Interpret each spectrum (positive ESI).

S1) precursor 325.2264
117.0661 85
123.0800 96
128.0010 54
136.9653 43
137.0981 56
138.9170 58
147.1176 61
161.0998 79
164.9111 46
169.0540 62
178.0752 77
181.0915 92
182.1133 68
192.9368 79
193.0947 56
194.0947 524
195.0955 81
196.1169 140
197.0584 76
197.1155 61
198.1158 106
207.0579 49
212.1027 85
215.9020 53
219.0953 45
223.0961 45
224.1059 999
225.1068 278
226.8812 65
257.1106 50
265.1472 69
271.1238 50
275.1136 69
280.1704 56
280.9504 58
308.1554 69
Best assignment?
Best ion formula, uncertain: C21H29N2O+. tR 280 s.
Assigned peaks: m/z 280.1704 C19H22NO+ loss of C2H7N; m/z 224.1059 C15H14NO+; m/z 194.0947 C14H12N+; m/z 147.1176 C11H15+; m/z 123.0800 C8H11O+

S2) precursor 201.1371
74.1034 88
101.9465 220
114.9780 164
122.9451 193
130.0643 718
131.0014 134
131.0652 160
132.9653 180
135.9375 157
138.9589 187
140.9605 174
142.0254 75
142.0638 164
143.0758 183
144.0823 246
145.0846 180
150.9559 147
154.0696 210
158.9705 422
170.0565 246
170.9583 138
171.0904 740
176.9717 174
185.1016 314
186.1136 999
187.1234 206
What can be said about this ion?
Best ion formula, uncertain: C13H17N2+. A better scan would help confirm this. Much of the strong signal is not assigned to this ion. tR 176 s.

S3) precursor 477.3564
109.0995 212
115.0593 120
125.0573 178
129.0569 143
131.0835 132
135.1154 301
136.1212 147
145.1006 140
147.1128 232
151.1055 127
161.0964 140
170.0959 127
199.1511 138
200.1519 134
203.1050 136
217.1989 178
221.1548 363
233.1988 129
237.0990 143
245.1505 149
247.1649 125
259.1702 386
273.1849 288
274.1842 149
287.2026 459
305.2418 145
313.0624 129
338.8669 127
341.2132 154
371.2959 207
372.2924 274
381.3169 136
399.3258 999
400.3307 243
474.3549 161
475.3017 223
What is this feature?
Best ion formula, uncertain: C29H49O5+. tR 415 s.
Assigned peaks: m/z 399.3258 C27H43O2+ loss of C2H6O3; m/z 381.3169 C27H41O+ loss of C2H8O4; m/z 371.2959 C25H39O2+; m/z 287.2026 C19H27O2+; m/z 273.1849 C18H25O2+; m/z 259.1702 C17H23O2+; m/z 245.1505 C16H21O2+; m/z 221.1548 C14H21O2+; m/z 203.1050 C13H15O2+; m/z 161.0964 C11H13O+; m/z 145.1006 C11H13+; m/z 135.1154 C10H15+; m/z 131.0835 C10H11+; m/z 109.0995 C8H13+
Chance of each structure for C29H48O5 [M+H]+: CC(=O)OCC(C)CCCC(C)C1CCC2C3CC(=O)C4(O)CC(O)CCC4(C)C3CCC12C (0.06); CCC1(C)CCCC2(C)C1CCC1(C)C2CC(OC(C)=O)C2(C)C3C(O)OC(C)C3C(O)CC12 (0.04); not listed (0.90)

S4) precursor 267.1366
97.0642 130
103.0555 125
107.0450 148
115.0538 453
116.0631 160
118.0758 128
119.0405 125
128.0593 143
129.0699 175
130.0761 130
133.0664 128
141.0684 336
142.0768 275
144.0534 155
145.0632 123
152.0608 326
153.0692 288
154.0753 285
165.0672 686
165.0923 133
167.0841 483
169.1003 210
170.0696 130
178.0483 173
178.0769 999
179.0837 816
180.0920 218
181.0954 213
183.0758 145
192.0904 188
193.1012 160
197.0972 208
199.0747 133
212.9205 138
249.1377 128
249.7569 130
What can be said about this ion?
Best ion formula, uncertain: C18H19O2+. tR 333 s.
Assigned peaks: m/z 199.0747 C13H11O2+ loss of C5H8; m/z 197.0972 C14H13O+ loss of C4H6O; m/z 193.1012 C15H13+ loss of C3H6O2; m/z 179.0837 C14H11+ loss of C4H8O2; m/z 169.1003 C13H13+ loss of C5H6O2; m/z 167.0841 C13H11+; m/z 165.0923 C10H13O2+; m/z 153.0692 C12H9+; m/z 145.0632 C10H9O+; m/z 141.0684 C11H9+; m/z 129.0699 C10H9+; m/z 115.0538 C9H7+; m/z 103.0555 C8H7+; m/z 97.0642 C6H9O+

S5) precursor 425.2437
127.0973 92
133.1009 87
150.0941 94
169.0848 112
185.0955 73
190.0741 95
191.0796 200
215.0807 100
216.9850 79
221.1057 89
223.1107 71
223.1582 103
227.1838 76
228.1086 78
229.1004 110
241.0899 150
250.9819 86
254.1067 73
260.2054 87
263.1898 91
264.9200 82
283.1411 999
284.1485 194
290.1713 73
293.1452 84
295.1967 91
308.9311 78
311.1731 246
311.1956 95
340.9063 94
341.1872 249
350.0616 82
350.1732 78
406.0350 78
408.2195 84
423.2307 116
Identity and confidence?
Likely formula C25H32N2O4 ([M+H]+, ion C25H33N2O4+). A better scan would help confirm this. tR 266 s.
Assigned peaks: m/z 408.2195 C25H30NO4+ loss of NH3; m/z 350.1732 C22H24NO3+ loss of C3H9NO; m/z 311.1956 C16H27N2O4+; m/z 311.1731 C19H23N2O2+; m/z 293.1452 C15H21N2O4+; m/z 290.1713 C17H24NO3+; m/z 283.1411 C17H19N2O2+; m/z 229.1004 C18H13+; m/z 223.1107 C16H15O+; m/z 221.1057 C15H13N2+; m/z 215.0807 C12H11N2O2+; m/z 191.0796 C10H11N2O2+; m/z 185.0955 C13H13O+; m/z 169.0848 C9H13O3+; m/z 133.1009 C10H13+

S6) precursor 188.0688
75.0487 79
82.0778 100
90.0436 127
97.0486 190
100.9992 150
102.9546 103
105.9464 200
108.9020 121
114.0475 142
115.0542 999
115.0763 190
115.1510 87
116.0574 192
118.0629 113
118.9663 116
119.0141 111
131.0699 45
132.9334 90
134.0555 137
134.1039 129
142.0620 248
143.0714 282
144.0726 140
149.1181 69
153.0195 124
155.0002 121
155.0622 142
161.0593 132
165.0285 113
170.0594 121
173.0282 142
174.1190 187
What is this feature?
Best ion formula, uncertain: C11H10NO2+. Much of the strong signal is not assigned to this ion. tR 242 s.

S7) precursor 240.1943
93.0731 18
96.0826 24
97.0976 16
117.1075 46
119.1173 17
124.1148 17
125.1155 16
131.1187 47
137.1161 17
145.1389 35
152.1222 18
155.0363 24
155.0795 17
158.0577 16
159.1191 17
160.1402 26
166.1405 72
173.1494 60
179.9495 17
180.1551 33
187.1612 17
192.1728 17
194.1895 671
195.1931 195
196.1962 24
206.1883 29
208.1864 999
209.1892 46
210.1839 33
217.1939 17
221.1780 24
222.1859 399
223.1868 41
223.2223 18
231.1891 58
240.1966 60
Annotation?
Best ion formula, uncertain: C14H26NO2+. Much of the strong signal is not assigned to this ion. tR 243 s.

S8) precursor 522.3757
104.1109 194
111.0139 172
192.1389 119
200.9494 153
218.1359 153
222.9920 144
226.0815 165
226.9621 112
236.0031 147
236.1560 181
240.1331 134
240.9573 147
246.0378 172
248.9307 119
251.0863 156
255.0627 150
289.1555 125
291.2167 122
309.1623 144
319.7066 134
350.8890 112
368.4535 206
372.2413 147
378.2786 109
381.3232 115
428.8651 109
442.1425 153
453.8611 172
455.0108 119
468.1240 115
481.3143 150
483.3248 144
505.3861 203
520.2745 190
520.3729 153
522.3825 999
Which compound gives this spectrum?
Best ion formula, uncertain: C30H52NO6+. A better scan would help confirm this. Much of the strong signal is not assigned to this ion. tR 375 s.

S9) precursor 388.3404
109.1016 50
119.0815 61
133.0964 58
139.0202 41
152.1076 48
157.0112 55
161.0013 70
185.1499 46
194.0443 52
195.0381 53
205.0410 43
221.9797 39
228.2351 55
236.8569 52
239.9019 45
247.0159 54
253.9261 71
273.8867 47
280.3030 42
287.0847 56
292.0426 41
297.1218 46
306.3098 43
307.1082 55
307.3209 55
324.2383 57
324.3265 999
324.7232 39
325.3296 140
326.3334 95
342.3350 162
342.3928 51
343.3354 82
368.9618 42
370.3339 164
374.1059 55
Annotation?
Best ion formula, uncertain: C22H46NO4+. tR 322 s.
Assigned peaks: m/z 370.3339 C22H44NO3+ loss of H2O; m/z 342.3350 C21H44NO2+ loss of CH2O2; m/z 324.3265 C21H42NO+ loss of CH2O2 + H2O; m/z 152.1076 C9H14NO+; m/z 109.1016 C8H13+

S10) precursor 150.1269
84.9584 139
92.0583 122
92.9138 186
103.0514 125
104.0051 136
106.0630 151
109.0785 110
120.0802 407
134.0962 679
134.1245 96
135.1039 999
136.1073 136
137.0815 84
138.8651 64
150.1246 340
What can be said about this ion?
Best ion formula, uncertain: C10H16N+. A better scan would help confirm this. tR 135 s.
Assigned peaks: m/z 134.0962 C9H12N+ loss of CH4; m/z 120.0802 C8H10N+ loss of C2H6; m/z 106.0630 C7H8N+ loss of C3H8

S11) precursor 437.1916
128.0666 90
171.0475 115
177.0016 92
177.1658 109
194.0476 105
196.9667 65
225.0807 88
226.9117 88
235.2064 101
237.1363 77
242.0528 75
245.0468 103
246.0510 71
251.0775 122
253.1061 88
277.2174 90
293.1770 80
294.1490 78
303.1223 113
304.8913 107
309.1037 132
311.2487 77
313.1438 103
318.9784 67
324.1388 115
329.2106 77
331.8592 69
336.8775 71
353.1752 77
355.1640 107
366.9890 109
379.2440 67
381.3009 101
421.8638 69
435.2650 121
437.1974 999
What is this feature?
Best ion formula, uncertain: C24H30NaO6+. Another ion of the same compound would help confirm this. tR 341 s.

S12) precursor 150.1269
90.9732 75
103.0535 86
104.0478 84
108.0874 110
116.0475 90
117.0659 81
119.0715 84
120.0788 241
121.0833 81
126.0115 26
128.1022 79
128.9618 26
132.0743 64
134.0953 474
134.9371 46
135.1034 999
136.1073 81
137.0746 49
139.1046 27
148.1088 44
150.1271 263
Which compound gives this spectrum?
Best ion formula, uncertain: C10H16N+. A better scan would help confirm this. tR 170 s.
Assigned peaks: m/z 150.1271 precursor; m/z 134.0953 C9H12N+ loss of CH4; m/z 120.0788 C8H10N+ loss of C2H6

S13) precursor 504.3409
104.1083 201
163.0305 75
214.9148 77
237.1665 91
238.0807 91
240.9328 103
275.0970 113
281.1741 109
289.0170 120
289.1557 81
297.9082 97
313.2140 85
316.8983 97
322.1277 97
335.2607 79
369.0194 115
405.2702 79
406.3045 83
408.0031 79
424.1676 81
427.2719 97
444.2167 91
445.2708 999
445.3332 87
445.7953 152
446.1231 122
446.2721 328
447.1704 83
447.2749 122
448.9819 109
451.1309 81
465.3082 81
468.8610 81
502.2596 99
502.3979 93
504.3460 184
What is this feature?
A weak lead: LPC O-16:0, C24H52NO6P, [M+Na]+. A better scan would help confirm this. tR 382 s.
Assigned peaks: m/z 504.3460 precursor; m/z 445.2708 C21H43NaO6P+ loss of C3H9N; m/z 406.3045 C21H45NO4P+ loss of C3H7NaO2; m/z 405.2702 C19H43NaO5P+ loss of C5H9NO; m/z 335.2607 C21H35O3+; m/z 313.2140 C14H34O5P+; m/z 289.1557 C12H27NaO4P+; m/z 104.1083 C5H14NO+

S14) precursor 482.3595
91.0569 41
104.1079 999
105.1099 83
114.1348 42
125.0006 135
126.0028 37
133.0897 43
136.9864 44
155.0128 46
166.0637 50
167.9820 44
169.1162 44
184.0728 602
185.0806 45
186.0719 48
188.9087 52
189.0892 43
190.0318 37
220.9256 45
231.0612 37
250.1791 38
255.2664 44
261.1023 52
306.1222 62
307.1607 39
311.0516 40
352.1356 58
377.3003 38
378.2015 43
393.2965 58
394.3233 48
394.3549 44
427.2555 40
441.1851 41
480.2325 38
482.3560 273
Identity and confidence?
Likely the lipid LPC O-16:0 (C24H52NO6P, [M+H]+). A better scan would help confirm this. tR 382 s.
Assigned peaks: m/z 482.3560 precursor; m/z 255.2664 C17H35O+; m/z 189.0892 C12H13O2+; m/z 184.0728 C5H15NO4P+; m/z 125.0006 C2H6O4P+; m/z 104.1079 C5H14NO+

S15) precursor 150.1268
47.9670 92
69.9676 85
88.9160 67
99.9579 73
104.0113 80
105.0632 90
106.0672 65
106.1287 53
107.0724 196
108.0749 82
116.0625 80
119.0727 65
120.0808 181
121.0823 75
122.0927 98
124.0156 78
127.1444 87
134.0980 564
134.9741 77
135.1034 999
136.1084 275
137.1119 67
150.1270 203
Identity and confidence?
Best ion formula, uncertain: C10H16N+. A better scan would help confirm this. tR 204 s.
Assigned peaks: m/z 150.1270 precursor; m/z 120.0808 C8H10N+ loss of C2H6

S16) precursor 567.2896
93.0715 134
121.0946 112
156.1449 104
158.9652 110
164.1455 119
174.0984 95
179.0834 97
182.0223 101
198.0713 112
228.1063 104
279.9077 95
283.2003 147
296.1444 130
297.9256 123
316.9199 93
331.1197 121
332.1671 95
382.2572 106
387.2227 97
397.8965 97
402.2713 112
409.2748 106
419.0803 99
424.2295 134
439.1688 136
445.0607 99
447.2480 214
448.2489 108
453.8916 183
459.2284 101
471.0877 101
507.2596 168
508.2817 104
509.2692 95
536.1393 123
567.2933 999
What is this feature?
Best ion formula, uncertain: C31H44NaO8+. A better scan would help confirm this. tR 348 s.

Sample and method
Source given for the study: Scleractinia
MS platform: maXis
Preparation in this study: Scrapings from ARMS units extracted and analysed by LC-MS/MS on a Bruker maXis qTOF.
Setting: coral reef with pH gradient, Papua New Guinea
Material: ARMS unit scrapings
Method: maXis qTOF LC-MS
Dataset: Papua New Guinea pH gradient ARMS
